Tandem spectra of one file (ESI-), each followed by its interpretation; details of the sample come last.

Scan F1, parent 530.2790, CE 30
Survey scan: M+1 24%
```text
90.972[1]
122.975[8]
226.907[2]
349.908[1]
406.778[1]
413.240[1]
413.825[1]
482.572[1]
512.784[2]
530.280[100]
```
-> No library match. Tentative formulas, best first: C26H44NO8S-, score 0.16. It comes off at 2.1 min.

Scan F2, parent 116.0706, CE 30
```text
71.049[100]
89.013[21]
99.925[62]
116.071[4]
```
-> C5H10NO2-; most likely C5H11NO2 as [M-H]-. No structure assigned. The spectrum may be mixed. It comes off at 2.2 min.
Fragment ions: 116.071: C5H10NO2- precursor; 71.049: C4H7O- loss of CH3NO

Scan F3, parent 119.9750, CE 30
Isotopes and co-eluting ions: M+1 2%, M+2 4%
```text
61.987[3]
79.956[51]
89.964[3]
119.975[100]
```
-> C2H2NO3S-; most likely C2H3NO3S as [M-H]-. No structure assigned. It comes off at 3.6 min.
Fragment ions: 119.975: C2H2NO3S- precursor; 89.964: CNO2S- loss of CH2O
Possible structures for C2H3NO3S [M-H]- (probability): cyanomethanesulfonic acid, N#CCS(=O)(=O)O, p=11%; oxirene-2-sulfonamide, NS(=O)(=O)C1=CO1, p=4%; not listed, p=85%

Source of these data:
Organism: Mus musculus
Mass spectrometer: Thermo Q Exactive HF-X Orbitrap
Study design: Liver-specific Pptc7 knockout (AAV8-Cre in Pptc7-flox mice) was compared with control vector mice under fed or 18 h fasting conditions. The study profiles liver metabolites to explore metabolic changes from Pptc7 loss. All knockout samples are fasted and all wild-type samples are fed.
Treatment: fed (control)
Extract: acetonitrile/methanol/water 4/4/2
Genotype: wild type
Material: Liver
Method: HILIC negative mode
Project: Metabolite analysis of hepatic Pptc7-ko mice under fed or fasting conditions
